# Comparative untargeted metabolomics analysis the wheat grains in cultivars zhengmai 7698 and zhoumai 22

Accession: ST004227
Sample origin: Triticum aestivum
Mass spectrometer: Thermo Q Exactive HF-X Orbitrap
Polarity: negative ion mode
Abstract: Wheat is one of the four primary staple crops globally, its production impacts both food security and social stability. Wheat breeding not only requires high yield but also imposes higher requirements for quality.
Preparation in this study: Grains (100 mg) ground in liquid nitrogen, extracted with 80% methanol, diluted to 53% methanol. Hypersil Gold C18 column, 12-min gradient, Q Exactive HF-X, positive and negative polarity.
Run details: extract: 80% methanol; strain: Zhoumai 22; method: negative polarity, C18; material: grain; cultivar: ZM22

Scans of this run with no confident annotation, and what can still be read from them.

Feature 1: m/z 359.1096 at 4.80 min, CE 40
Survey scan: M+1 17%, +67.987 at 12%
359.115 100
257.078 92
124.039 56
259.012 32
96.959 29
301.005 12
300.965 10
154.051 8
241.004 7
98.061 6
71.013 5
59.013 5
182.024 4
No confident match or formula.

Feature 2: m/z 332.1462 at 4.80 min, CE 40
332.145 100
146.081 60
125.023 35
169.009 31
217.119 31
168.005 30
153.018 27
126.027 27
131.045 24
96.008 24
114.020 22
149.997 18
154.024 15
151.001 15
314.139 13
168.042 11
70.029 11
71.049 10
Formula candidates: C13H22N3O7- (59% of fragment height). The first would be C13H23N3O7 as [M-H]-. Under C13H22N3O7-: peaks explained: 169.009 C2H5N2O7-, 153.018 C7H5O4-, 146.081 C6H12NO3-, 131.045 C4H7N2O3-, 125.023 C6H5O3-, 114.020 C4H4NO3-, 96.008 C4H2NO2-, 71.049 C4H7O-, 70.029 C3H4NO-. The spectrum may be mixed.

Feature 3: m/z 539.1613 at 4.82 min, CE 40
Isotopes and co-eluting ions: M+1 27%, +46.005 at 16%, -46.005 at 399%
300.987 100 C3H9O16-
493.162 27
323.103 24
71.013 17 C3H3O2-
Tentative composition C21H31O16-. Another ion of the same compound would help confirm this. Estimated probability 0.85.

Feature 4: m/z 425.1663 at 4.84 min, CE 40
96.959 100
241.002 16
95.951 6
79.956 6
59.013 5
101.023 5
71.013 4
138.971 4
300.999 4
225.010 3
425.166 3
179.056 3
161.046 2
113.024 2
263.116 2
Tentative composition C17H29O12-. Another ion of the same compound would help confirm this. Much of the strong signal is not assigned to this ion. The spectrum may be mixed.

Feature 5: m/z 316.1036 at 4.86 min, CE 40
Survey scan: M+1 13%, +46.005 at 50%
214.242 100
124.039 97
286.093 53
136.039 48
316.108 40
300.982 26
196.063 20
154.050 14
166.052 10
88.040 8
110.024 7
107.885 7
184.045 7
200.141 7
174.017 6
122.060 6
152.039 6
Likely formula C13H19NO8 ([M-H]-, ion C13H18NO8-).

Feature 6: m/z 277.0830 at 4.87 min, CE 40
215.136 100
128.035 54 C5H6NO3-
148.042 34
215.162 22
101.024 19 C4H5O3-
114.056 18 C5H8NO2-
71.013 16 C3H3O2-
59.013 15 C2H3O2-
75.009 14 C2H3O3-
161.046 13
58.029 12 C2H4NO-
85.029 12 C4H5O2-
144.045 11 C9H6NO-
73.029 11 C3H5O2-
242.133 10
70.910 9
129.017 9
Ion formula C13H13N2O5-; adduct and structure open. This scan alone may not settle the call. Estimated probability 0.97. The spectrum may be mixed.

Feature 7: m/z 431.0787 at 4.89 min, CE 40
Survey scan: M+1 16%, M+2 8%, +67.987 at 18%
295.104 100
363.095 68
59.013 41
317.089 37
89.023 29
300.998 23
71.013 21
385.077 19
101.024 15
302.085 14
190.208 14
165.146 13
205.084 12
Unknown.

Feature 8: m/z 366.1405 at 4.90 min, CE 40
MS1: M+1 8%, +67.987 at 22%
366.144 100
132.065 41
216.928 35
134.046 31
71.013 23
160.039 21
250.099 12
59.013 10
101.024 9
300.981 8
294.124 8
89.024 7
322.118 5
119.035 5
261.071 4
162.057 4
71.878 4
No annotation.

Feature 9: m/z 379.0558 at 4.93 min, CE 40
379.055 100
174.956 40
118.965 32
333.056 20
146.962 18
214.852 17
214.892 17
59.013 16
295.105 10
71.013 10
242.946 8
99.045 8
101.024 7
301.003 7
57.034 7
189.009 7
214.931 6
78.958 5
Unassigned. The spectrum may be mixed.

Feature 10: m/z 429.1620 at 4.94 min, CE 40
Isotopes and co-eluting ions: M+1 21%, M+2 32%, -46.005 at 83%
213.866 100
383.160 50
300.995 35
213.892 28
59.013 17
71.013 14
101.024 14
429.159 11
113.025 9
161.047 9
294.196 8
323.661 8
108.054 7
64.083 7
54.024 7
Tentative composition C16H29O13-. Much of the strong signal is not assigned to this ion.

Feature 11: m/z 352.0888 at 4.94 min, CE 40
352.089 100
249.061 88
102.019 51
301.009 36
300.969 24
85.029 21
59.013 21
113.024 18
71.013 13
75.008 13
Unknown.

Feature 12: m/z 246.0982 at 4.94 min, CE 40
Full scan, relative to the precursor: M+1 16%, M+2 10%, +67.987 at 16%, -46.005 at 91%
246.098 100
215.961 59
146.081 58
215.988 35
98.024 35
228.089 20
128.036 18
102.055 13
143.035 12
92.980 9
Unassigned.

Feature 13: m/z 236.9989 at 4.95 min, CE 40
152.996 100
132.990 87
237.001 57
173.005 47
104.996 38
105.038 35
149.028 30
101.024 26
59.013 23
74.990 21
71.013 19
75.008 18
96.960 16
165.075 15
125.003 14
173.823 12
Unknown. The spectrum may be mixed.

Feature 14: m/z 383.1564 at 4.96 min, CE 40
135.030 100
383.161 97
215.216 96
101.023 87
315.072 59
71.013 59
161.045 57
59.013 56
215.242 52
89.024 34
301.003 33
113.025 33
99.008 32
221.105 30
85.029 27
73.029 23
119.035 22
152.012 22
Unknown. The spectrum may be mixed.

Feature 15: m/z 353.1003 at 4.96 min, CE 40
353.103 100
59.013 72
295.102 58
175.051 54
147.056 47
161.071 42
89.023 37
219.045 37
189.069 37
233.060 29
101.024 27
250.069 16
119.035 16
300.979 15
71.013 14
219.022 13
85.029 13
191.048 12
No annotation. The spectrum may be mixed.

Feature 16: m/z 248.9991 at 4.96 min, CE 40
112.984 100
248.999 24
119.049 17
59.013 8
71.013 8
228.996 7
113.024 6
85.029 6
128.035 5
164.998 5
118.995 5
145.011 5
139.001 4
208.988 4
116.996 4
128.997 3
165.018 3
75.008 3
Not annotated. The spectrum may be mixed.

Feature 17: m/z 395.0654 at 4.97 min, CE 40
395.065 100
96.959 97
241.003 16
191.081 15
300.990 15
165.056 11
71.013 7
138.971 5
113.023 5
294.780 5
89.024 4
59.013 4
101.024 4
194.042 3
Not annotated. The spectrum may be mixed.

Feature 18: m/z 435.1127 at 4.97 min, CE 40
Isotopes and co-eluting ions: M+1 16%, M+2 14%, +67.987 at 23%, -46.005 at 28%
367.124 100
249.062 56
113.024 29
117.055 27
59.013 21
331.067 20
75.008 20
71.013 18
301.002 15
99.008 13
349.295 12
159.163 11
Unassigned.

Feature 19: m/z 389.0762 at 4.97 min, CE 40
389.075 100 precursor
96.959 45 HO4S-
214.774 38
89.024 37 C3H5O3-
59.013 34 C2H3O2-
300.115 30
309.124 22
300.988 21
85.029 17 C4H5O2-
119.035 15 C4H7O4-
241.004 15
71.013 13 C3H3O2-
101.024 13 C4H5O3-
113.024 12 C5H5O3-
343.123 10
115.048 9
78.013 8
Tentative composition C12H21O12S-. Estimated probability 0.51. The spectrum may be mixed.

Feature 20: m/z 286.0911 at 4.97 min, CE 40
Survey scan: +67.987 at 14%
218.103 100
88.039 74 C3H6NO2-
146.081 40 C6H12NO3-
286.091 16 precursor
240.085 10
71.013 8 C3H3O2-
71.049 8 C4H7O-
138.016 5 C4H5NNaO3-
99.045 3
218.069 2
183.914 2
116.071 2
Ion formula C10H17NNaO7-; adduct and structure open. Another ion of the same compound would help confirm this. Estimated probability 0.98.

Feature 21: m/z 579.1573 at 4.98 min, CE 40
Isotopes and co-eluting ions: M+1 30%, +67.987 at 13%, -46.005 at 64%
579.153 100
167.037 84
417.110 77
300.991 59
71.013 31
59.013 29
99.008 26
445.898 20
No annotation.

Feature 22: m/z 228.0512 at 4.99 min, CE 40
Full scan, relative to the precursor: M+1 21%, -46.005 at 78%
122.060 100 C7H8NO-
228.054 43
166.052 42
159.980 25
131.986 16
Tentative composition C9H10NO6-. Estimated probability 0.57.

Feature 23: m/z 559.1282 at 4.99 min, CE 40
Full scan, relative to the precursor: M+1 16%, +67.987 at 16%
167.035 100 C8H7O4-
301.012 33
300.971 28
123.045 27 C7H7O2-
152.013 16
283.200 13
521.286 12
349.113 12 C14H21O10-
Likely formula C20H28O14 ([M-H+HCOONa]-, ion C21H28NaO16-). Another ion of the same compound would help confirm this. Estimated probability 0.72.

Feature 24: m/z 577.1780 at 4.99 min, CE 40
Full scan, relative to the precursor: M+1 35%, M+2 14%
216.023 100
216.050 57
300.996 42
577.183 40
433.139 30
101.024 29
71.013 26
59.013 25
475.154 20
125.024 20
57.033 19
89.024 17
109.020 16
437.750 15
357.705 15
Ion formula C24H33O16-; adduct and structure open. This scan alone may not settle the call.

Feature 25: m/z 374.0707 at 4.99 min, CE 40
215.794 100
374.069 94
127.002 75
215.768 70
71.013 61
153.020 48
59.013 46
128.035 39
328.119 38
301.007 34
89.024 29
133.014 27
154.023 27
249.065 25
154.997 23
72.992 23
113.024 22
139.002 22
No annotation. The spectrum may be mixed.
